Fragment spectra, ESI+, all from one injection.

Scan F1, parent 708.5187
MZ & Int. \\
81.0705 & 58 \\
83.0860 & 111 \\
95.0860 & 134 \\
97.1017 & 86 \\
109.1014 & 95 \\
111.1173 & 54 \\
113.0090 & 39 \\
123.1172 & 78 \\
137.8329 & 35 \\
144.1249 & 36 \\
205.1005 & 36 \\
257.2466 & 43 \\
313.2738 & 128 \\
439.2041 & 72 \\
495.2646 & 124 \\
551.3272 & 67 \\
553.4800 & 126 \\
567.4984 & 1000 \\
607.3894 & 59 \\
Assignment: Tentative composition C37H75NO9P+. (p = 0.69). Observed at 8.9 min.
Peaks: 567.4984: C35H67O5+ | 313.2738: C19H37O3+ | 123.1172: C9H15+ | 111.1173: C8H15+ | 109.1014: C8H13+ | 97.1017: C7H13+ | 95.0860: C7H11+ | 83.0860: C6H11+ | 81.0705: C6H9+

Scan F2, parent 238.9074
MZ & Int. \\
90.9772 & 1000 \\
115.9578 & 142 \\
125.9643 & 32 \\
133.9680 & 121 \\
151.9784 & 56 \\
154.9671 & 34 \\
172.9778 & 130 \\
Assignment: Likely inorganic or metal-containing ion. (p = 0.80). Observed at 8.9 min.

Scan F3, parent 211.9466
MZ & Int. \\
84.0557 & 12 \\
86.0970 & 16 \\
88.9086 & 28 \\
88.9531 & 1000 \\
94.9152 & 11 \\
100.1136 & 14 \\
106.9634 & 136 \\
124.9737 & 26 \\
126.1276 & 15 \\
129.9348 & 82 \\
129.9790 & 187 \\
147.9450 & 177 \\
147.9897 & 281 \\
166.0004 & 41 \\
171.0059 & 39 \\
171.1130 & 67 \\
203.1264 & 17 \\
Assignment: Likely inorganic or metal-containing ion. (p = 0.80). Observed at 9.0 min.

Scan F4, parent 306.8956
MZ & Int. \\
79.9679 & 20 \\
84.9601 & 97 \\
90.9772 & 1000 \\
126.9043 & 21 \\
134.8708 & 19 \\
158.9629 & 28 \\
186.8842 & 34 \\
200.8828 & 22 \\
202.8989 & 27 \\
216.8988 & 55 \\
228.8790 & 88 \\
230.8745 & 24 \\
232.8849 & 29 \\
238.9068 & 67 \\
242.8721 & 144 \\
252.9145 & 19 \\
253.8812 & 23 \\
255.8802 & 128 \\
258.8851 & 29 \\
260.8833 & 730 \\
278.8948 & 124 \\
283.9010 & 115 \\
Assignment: Likely inorganic or metal-containing ion. (p = 0.80). Observed at 9.0 min.

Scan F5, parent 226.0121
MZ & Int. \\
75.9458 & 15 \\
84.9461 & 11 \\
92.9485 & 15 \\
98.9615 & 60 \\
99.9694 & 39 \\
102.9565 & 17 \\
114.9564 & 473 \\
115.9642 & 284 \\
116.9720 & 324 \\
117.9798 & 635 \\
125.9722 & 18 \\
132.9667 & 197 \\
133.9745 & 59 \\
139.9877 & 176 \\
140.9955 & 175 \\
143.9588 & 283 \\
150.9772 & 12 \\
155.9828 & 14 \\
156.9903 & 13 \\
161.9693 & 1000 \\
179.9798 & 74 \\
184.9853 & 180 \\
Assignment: Likely inorganic or metal-containing ion. (p = 0.80). Observed at 9.0 min.

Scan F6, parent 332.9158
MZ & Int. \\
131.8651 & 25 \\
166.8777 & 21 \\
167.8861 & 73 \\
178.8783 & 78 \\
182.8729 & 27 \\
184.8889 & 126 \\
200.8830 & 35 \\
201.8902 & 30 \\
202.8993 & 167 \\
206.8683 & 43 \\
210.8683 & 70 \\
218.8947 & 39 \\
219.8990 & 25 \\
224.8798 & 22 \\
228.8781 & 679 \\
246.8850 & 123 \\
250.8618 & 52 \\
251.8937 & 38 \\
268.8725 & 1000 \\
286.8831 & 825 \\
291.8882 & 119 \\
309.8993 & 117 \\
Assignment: Likely inorganic or metal-containing ion. (p = 0.80). Observed at 9.0 min.

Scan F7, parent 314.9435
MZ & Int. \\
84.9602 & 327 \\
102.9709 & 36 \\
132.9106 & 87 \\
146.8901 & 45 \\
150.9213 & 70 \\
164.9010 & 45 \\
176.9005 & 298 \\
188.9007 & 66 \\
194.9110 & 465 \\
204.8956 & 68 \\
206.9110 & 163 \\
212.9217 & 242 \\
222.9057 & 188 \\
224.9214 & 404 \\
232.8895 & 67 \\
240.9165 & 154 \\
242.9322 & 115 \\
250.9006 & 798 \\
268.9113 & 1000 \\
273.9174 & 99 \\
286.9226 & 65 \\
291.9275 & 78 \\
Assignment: Likely inorganic or metal-containing ion. (p = 0.80). Observed at 9.0 min.

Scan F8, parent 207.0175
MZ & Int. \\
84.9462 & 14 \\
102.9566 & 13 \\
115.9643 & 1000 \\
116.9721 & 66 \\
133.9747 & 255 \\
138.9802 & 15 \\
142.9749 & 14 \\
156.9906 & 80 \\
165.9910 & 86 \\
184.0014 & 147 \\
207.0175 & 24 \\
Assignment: Likely inorganic or metal-containing ion. This scan alone may not settle the call. (p = 0.78). Observed at 9.0 min.

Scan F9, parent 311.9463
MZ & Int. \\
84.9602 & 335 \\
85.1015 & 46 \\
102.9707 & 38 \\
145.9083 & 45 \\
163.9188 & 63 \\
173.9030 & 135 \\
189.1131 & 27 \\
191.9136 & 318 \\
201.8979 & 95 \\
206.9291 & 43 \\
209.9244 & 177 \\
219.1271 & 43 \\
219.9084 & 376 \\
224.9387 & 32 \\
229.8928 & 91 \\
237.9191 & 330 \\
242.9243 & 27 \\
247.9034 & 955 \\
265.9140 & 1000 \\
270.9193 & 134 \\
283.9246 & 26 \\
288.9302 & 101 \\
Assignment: Likely inorganic or metal-containing ion. (p = 0.80). Observed at 9.0 min.

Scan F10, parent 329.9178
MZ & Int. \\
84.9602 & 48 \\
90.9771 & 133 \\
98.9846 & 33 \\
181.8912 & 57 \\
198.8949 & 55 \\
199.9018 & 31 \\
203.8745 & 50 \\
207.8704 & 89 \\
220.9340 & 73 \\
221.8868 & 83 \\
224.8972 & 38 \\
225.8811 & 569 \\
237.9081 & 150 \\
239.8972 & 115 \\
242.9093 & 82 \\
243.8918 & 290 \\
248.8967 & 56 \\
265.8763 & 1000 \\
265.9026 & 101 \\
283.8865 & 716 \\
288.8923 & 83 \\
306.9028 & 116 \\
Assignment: Likely inorganic or metal-containing ion. (p = 0.80). Observed at 9.0 min.

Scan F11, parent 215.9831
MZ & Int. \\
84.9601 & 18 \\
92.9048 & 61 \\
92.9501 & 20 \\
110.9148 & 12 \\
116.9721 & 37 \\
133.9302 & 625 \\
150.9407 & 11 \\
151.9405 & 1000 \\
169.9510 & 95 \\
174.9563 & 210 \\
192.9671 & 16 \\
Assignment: Likely inorganic or metal-containing ion. (p = 0.80). Observed at 9.0 min.

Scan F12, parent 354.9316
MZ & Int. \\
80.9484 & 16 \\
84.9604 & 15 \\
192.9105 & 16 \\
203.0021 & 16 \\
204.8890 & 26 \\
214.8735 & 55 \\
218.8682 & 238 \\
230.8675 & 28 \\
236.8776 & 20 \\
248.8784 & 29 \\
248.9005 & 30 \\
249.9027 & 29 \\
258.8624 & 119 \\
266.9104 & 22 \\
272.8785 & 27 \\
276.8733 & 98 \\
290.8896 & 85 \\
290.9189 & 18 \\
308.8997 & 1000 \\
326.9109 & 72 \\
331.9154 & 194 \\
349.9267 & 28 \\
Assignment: Likely inorganic or metal-containing ion. (p = 0.80). Observed at 9.0 min.

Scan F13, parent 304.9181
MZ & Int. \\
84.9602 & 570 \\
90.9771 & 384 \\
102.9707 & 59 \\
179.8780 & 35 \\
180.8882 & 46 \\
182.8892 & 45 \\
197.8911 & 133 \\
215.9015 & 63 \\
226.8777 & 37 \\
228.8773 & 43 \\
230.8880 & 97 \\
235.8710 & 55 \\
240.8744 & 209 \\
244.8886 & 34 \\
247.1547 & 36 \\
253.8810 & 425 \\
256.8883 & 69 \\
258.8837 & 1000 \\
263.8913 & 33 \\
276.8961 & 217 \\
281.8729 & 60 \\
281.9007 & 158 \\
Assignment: Likely inorganic or metal-containing ion. (p = 0.80). Observed at 9.0 min.

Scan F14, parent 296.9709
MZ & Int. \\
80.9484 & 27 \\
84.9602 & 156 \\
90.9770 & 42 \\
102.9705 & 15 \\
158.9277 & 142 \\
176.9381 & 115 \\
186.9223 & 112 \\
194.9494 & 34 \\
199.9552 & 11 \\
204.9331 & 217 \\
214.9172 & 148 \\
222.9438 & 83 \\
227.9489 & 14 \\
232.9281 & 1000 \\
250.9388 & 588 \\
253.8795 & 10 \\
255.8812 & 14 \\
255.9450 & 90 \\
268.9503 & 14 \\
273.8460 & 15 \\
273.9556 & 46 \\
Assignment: Likely inorganic or metal-containing ion. (p = 0.80). Observed at 9.0 min.

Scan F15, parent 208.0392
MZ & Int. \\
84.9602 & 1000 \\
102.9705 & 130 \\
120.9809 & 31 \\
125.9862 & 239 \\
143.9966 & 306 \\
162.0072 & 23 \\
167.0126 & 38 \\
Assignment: Likely calcium adduct ion: CaC7H10N3O2+. (p = 0.80). Observed at 9.0 min.

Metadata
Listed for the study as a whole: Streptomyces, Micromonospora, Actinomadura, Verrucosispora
MS platform: Q Exactive
Preparation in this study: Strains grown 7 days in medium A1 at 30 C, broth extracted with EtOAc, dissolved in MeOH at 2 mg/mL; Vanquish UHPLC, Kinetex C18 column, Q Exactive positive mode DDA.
Extract: ethyl acetate
Medium: medium A1
Material: bacterial culture crude extract
Method: Q Exactive, C18, positive mode
Time: 7 days
Strain: PTE-082
Title: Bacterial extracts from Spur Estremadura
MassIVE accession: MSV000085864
